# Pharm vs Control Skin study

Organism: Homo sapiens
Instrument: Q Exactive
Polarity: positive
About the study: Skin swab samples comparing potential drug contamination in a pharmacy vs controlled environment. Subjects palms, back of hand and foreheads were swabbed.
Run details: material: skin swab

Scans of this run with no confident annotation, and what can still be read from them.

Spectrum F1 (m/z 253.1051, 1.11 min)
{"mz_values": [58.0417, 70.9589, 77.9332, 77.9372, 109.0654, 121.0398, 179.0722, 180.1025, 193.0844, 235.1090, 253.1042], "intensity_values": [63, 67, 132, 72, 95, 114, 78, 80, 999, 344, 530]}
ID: Tentative composition C11H18NaO5+.
Fragment ions: 253.1042 C11H18NaO5+ (precursor); 193.0844 C9H14NaO3+ (C2H4O2 lost); 109.0654 C7H9O+

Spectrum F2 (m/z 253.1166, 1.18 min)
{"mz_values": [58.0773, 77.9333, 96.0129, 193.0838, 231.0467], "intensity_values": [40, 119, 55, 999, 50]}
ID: Tentative composition C10H18N2NaO4+. This scan alone may not settle the call.
Fragment ions: 193.0838 C9H14NaO3+ (CH4N2O lost)

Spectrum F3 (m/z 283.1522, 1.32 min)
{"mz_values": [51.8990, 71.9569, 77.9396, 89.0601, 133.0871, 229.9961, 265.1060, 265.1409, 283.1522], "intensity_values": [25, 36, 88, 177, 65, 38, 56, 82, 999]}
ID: Tentative composition C13H24NaO5+. The call may need more than this one scan.
Fragment ions: 283.1522 C13H24NaO5+ (precursor); 265.1409 C13H22NaO4+ (H2O lost); 133.0871 C6H13O3+; 89.0601 C4H9O2+

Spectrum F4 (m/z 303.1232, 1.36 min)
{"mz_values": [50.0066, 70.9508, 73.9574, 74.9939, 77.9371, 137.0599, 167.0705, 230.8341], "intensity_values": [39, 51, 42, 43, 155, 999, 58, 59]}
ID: C17H19O5+; most likely C17H18O5 as [M+H]+. No structure assigned.
Fragment ions: 167.0705 C9H11O3+; 137.0599 C8H9O2+

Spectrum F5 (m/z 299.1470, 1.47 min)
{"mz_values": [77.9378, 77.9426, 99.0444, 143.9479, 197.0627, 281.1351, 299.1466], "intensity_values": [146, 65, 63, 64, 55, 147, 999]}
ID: The ion is C13H24NaO6+. This scan alone may not settle the call.

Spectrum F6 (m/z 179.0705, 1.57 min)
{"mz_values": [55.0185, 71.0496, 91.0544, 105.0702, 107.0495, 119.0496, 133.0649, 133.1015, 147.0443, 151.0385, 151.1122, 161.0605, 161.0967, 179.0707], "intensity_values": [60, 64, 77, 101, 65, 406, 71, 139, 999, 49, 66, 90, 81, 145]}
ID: Tentatively Methyl 4-hydroxycinnamate, COC(=O)C=Cc1ccc(O)cc1 or a related isomer (C10H10O3, [M+H]+).
Possible structures for C10H10O3 [M+H]+ (probability): Methyl 4-hydroxycinnamate, COC(=O)C=Cc1ccc(O)cc1: 0.38; Coniferyl aldehyde, COc1cc(C=CC=O)ccc1O: 0.07; other: 0.55
Fragment ions: 179.0707 C10H11O3+ (precursor); 161.0605 C10H9O2+ (H2O lost); 151.0385 C8H7O3+ (C2H4 lost); 147.0443 C9H7O2+ (CH4O lost); 133.0649 C9H9O+ (CH2O2 lost); 119.0496 C8H7O+ (C2H4O2 lost); 107.0495 C7H7O+ (C3H4O2 lost); 105.0702 C8H9+ (C2H2O3 lost); 91.0544 C7H7+ (C3H4O3 lost); 71.0496 C4H7O+; 55.0185 C3H3O+

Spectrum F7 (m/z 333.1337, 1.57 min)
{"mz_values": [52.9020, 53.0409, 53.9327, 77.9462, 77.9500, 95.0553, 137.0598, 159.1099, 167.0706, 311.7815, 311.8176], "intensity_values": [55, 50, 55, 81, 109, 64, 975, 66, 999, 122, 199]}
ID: Tentative composition C18H21O6+.
Fragment ions: 167.0706 C9H11O3+; 137.0598 C8H9O2+

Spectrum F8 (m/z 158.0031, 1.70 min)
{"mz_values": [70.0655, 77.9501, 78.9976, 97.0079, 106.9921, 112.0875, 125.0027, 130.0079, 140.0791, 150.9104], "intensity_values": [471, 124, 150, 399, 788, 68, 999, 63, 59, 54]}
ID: No formula scored well. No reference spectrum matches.

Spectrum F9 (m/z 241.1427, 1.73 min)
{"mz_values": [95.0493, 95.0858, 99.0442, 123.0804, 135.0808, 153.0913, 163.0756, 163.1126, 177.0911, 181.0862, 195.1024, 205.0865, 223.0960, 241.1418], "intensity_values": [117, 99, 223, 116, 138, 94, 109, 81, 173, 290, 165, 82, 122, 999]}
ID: Mass differences fit C6H10O4 to 95.0858. Low-mass fragments fit 153.0913 C9H13O2+, 135.0808 C9H11O+, 123.0804 C8H11O+, 99.0442 C5H7O2+, 95.0858 C7H11+, 95.0493 C6H7O+. No formula scored well. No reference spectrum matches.

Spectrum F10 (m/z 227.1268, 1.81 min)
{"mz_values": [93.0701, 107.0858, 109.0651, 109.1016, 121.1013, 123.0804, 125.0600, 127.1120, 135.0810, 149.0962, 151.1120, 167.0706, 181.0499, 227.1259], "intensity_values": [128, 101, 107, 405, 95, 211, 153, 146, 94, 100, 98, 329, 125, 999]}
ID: Low-mass fragments fit 167.0706 C9H11O3+, 151.1120 C10H15O+, 149.0962 C10H13O+, 135.0810 C9H11O+, 127.1120 C8H15O+, 125.0600 C7H9O2+, 123.0804 C8H11O+, 121.1013 C9H13+, 109.1016 C8H13+, 109.0651 C7H9O+, 107.0858 C8H11+, 93.0701 C7H9+. No formula scored well. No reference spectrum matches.

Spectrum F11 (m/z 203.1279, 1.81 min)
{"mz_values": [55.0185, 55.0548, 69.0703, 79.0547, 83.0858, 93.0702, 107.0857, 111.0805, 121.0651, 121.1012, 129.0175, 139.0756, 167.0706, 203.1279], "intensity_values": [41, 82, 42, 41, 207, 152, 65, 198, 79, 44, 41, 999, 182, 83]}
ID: Tentatively Sebacic acid, O=C(O)CCCCCCCCC(=O)O or a related isomer (C10H18O4, [M+H]+).
Possible structures for C10H18O4 [M+H]+ (probability): Sebacic acid, O=C(O)CCCCCCCCC(=O)O: 0.44; other: 0.56
Fragment ions: 203.1279 C10H19O4+ (precursor); 139.0756 C8H11O2+ (C2H8O2 lost); 121.1012 C9H13+ (CH6O4 lost); 121.0651 C8H9O+ (C2H10O3 lost); 111.0805 C7H11O+ (C3H8O3 lost); 107.0857 C8H11+ (C2H8O4 lost); 93.0702 C7H9+; 83.0858 C6H11+; 79.0547 C6H7+; 69.0703 C5H9+; 55.0548 C4H7+; 55.0185 C3H3O+

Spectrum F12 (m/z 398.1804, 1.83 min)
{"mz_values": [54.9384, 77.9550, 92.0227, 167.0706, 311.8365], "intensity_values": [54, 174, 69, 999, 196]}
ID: Tentative composition C19H28NO8+. This scan alone may not settle the call.
Fragment ions: 167.0706 C9H11O3+

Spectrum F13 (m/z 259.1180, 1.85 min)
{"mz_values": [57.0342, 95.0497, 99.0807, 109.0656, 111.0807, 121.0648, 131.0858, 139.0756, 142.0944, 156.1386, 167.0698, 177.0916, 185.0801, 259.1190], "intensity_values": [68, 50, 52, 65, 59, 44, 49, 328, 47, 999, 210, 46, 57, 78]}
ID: Tentative composition C12H19O6+. This ion alone may not settle the call. Much of the strong signal is not assigned to this ion.

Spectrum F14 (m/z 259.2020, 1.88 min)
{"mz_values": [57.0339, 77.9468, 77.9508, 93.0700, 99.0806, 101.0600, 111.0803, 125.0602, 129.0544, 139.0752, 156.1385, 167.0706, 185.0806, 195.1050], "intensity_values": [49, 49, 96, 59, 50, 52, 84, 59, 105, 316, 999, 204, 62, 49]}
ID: [M+H]+ of C13H26N2O3; best candidate, uncertain: 2-[3-(hexanoylamino)propyl-dimethylazaniumyl]acetate, CCCCCC(=O)NCCC[N+](C)(C)CC(=O)[O-].
Possible structures for C13H26N2O3 [M+H]+ (probability): 2-[3-(hexanoylamino)propyl-dimethylazaniumyl]acetate, CCCCCC(=O)NCCC[N+](C)(C)CC(=O)[O-]: 0.54; other: 0.46
Fragment ions: 156.1385 C9H18NO+; 139.0752 C8H11O2+; 129.0544 C6H9O3+; 125.0602 C7H9O2+; 111.0803 C7H11O+; 101.0600 C5H9O2+; 99.0806 C6H11O+; 93.0700 C7H9+; 57.0339 C3H5O+

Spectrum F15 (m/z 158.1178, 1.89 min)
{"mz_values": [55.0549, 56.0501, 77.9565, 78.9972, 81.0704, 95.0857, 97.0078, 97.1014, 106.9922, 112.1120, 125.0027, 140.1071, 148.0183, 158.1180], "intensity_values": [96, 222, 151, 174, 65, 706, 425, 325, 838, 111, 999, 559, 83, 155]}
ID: The ion is C8H16NO2+. Much of the strong signal is not assigned to this ion.

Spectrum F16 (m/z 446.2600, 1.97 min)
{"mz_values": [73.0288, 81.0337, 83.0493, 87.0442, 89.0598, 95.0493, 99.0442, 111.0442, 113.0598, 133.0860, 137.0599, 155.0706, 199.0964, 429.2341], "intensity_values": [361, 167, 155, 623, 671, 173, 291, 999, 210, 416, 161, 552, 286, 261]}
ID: Tentative composition C18H40NO11+. This ion alone may not settle the call.
Fragment ions: 429.2341 C18H37O11+ (NH3 lost); 199.0964 C10H15O4+; 155.0706 C8H11O3+; 137.0599 C8H9O2+; 133.0860 C6H13O3+; 113.0598 C6H9O2+; 111.0442 C6H7O2+; 99.0442 C5H7O2+; 95.0493 C6H7O+; 89.0598 C4H9O2+; 87.0442 C4H7O2+; 83.0493 C5H7O+; 81.0337 C5H5O+; 73.0288 C3H5O2+

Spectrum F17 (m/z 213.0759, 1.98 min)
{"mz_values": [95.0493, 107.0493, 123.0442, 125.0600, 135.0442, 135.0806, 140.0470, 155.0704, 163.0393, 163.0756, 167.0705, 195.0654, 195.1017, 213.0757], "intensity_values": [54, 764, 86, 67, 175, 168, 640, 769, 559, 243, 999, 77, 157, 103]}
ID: [M+H]+ of C10H12O5; best candidate, uncertain: Danielone, COc1cc(C(=O)CO)cc(OC)c1O.
Possible structures for C10H12O5 [M+H]+ (probability): Danielone, COc1cc(C(=O)CO)cc(OC)c1O: 0.67; other: 0.33
Fragment ions: 213.0757 C10H13O5+ (precursor); 195.0654 C10H11O4+ (H2O lost); 167.0705 C9H11O3+ (CH2O2 lost); 163.0393 C9H7O3+ (CH6O2 lost); 155.0704 C8H11O3+ (C2H2O2 lost); 140.0470 C7H8O3+•; 135.0806 C9H11O+ (CH2O4 lost); 135.0442 C8H7O2+ (C2H6O3 lost); 125.0600 C7H9O2+ (C3H4O3 lost); 123.0442 C7H7O2+ (C3H6O3 lost); 107.0493 C7H7O+; 95.0493 C6H7O+

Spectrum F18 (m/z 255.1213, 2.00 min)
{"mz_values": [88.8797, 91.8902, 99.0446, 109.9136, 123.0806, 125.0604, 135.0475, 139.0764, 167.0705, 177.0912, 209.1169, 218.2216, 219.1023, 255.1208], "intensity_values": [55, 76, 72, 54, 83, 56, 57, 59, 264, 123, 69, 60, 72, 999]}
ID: Mass differences fit CH2O2 to 209.1169. Low-mass fragments fit 167.0705 C9H11O3+, 123.0806 C8H11O+, 99.0446 C5H7O2+. No formula scored well. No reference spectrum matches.

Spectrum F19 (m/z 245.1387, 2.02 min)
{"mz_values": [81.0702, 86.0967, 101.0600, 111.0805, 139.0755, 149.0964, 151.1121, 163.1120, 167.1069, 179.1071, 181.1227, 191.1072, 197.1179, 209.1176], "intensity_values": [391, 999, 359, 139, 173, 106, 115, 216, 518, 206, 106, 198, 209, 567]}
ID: Mass differences fit 2 H2O to 209.1176, 3 H2O to 191.1072, CH2O2 + H2O to 181.1227. Low-mass fragments fit 167.1069 C10H15O2+, 151.1121 C10H15O+, 139.0755 C8H11O2+, 111.0805 C7H11O+, 101.0600 C5H9O2+, 86.0967 C5H12N+, 81.0702 C6H9+. Possible markers: 86.0967 (leucine or isoleucine immonium). No formula scored well. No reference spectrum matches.

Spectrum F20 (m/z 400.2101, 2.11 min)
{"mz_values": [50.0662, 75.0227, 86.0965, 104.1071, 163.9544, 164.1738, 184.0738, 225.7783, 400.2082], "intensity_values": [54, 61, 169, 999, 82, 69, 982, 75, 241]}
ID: Tentatively the lipid LPC 8:0;O (C16H34NO8P, [M+H]+).
Fragment ions: 400.2082 C16H35NO8P+ (precursor); 184.0738 C5H15NO4P+; 104.1071 C5H14NO+; 86.0965 C5H12N+

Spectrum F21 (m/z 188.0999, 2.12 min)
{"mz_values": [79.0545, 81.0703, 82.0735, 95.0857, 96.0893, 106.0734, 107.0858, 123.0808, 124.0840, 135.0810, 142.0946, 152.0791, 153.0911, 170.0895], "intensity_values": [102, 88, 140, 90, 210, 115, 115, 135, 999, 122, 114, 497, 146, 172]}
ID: The ion is C9H15O4+. What was isolated is the M+1 isotope of that ion.

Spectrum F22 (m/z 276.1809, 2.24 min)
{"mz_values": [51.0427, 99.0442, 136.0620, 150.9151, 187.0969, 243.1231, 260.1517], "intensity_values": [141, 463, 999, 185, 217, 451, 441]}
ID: The ion is C13H26NO5+. This scan alone may not settle the call. Much of the strong signal is not assigned to this ion.

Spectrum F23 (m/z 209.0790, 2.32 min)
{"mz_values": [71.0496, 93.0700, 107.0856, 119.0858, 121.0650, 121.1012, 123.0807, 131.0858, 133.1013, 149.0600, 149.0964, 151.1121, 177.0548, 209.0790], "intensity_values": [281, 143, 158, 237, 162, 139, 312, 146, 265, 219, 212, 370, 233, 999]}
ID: Tentative composition C9H14NaO4+. This ion alone may not settle the call.
Fragment ions: 209.0790 C9H14NaO4+ (precursor); 149.0600 C9H9O2+ (H5NaO2 lost); 123.0807 C8H11O+ (CH3NaO3 lost); 121.0650 C8H9O+ (CH5NaO3 lost); 107.0856 C8H11+; 93.0700 C7H9+; 71.0496 C4H7O+

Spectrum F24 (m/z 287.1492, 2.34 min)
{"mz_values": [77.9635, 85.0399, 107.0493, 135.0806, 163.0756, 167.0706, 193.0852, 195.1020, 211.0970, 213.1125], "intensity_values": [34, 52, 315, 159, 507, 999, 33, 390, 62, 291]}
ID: [M+H]+ of C14H22O6; best candidate, uncertain: COc1cc(CCCO)cc(OC)c1OC(CO)CO. Likely class: Benzene and substituted derivatives.
Possible structures for C14H22O6 [M+H]+ (probability): COc1cc(CCCO)cc(OC)c1OC(CO)CO: 0.68; other: 0.32
Fragment ions: 213.1125 C11H17O4+ (C3H6O2 lost); 211.0970 C11H15O4+ (C3H8O2 lost); 195.1020 C11H15O3+ (C3H8O3 lost); 167.0706 C9H11O3+; 135.0806 C9H11O+; 107.0493 C7H7O+

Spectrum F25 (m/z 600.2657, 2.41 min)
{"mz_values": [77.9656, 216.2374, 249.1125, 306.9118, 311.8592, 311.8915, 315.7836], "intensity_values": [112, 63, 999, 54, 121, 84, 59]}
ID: Tentatively Lyoniresinol 9'-glucoside, COc1cc(C2c3c(cc(OC)c(O)c3OC)CC(CO)C2COC2OC(CO)C(O)C(O)C2O)cc(OC)c1O or a related isomer (C28H38O13, [M+NH4]+).
Possible structures for C28H38O13 [M+NH4]+ (probability): Lyoniresinol 9'-glucoside, COc1cc(C2c3c(cc(OC)c(O)c3OC)CC(CO)C2COC2OC(CO)C(O)C(O)C2O)cc(OC)c1O: 0.61; other: 0.39
Fragment ions: 249.1125 C14H17O4+

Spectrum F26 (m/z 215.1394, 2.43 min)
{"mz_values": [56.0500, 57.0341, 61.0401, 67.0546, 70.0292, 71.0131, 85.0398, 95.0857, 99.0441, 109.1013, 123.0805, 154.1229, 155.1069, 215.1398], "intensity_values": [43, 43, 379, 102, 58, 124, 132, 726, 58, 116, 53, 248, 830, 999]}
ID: [M+H]+ of C10H18N2O3; best candidate, uncertain: Dethiobiotin, CC1NC(=O)NC1CCCCCC(=O)O.
Possible structures for C10H18N2O3 [M+H]+ (probability): Dethiobiotin, CC1NC(=O)NC1CCCCCC(=O)O: 0.59; other: 0.41
Fragment ions: 215.1398 C10H19N2O3+ (precursor); 155.1069 C9H15O2+ (CH4N2O lost); 154.1229 C9H16NO+ (CH3NO2 lost); 123.0805 C8H11O+ (C2H8N2O2 lost); 109.1013 C8H13+; 99.0441 C5H7O2+; 95.0857 C7H11+; 85.0398 C3H5N2O+; 71.0131 C3H3O2+; 70.0292 C3H4NO+; 67.0546 C5H7+; 57.0341 C3H5O+; 56.0500 C3H6N+

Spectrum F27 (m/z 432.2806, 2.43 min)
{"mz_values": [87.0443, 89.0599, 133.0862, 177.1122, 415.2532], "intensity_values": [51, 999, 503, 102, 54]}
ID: [M+NH4]+ of C18H38O10, probably Nonaethylene glycol, OCCOCCOCCOCCOCCOCCOCCOCCOCCO.
Possible structures for C18H38O10 [M+NH4]+ (probability): Nonaethylene glycol, OCCOCCOCCOCCOCCOCCOCCOCCOCCO: 0.88; other: 0.12
Fragment ions: 177.1122 C8H17O4+; 133.0862 C6H13O3+; 89.0599 C4H9O2+; 87.0443 C4H7O2+

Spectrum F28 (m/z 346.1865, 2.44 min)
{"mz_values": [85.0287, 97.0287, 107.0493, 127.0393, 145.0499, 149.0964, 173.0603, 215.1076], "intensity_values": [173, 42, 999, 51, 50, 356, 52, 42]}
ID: Likely Rhododendrin, CC(CCc1ccc(O)cc1)OC1OC(CO)C(O)C(O)C1O or a close isomer (C16H24O7, [M+NH4]+). Likely class: Fatty Acyls.
Possible structures for C16H24O7 [M+NH4]+ (probability): Rhododendrin, CC(CCc1ccc(O)cc1)OC1OC(CO)C(O)C(O)C1O: 0.70; CC(O)CCc1ccc(OC2OC(CO)C(O)C(O)C2O)cc1: 0.06; other: 0.24
Fragment ions: 215.1076 C14H15O2+; 173.0603 C11H9O2+; 149.0964 C10H13O+; 145.0499 C6H9O4+; 127.0393 C6H7O3+; 107.0493 C7H7O+; 97.0287 C5H5O2+; 85.0287 C4H5O2+

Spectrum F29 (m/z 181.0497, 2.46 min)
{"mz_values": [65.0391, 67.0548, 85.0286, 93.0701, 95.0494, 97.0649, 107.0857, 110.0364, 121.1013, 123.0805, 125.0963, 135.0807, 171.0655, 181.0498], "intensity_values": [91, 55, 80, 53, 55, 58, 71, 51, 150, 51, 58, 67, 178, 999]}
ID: The ion is C9H9O4+. May be an in-source fragment.
Fragment ions: 181.0498 C9H9O4+ (precursor); 110.0364 C6H6O2+•; 97.0649 C6H9O+ (C3O3 lost); 95.0494 C6H7O+ (C3H2O3 lost); 93.0701 C7H9+ (C2O4 lost); 85.0286 C4H5O2+ (C5H4O2 lost); 67.0548 C5H7+; 65.0391 C5H5+
